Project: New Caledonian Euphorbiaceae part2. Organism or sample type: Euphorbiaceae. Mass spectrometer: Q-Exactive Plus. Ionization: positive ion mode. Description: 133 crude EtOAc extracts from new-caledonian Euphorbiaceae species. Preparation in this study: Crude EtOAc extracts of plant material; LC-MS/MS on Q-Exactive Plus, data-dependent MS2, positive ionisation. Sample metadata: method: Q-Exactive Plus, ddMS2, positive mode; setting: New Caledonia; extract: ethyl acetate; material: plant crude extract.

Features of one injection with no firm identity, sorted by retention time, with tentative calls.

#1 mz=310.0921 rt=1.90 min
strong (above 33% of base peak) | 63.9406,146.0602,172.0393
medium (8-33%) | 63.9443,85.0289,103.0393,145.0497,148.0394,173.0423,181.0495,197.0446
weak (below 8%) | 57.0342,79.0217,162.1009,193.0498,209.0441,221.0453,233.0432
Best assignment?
Low-mass fragments fit 145.0497 C6H9O4+, 103.0393 C4H7O3+, 85.0289 C4H5O2+.

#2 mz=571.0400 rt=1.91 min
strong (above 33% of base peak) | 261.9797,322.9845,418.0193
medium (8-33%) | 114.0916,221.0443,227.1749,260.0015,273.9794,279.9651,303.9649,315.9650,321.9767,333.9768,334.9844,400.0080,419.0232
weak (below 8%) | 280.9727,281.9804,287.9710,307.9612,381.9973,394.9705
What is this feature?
Likely inorganic or metal-containing ion.

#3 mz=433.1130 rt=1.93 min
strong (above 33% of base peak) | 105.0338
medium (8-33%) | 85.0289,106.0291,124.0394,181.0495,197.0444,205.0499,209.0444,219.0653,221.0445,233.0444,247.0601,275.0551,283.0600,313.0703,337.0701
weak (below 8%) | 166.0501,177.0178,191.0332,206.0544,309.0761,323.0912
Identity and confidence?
Low-mass fragments fit 124.0394 C6H6NO2+, 85.0289 C4H5O2+.
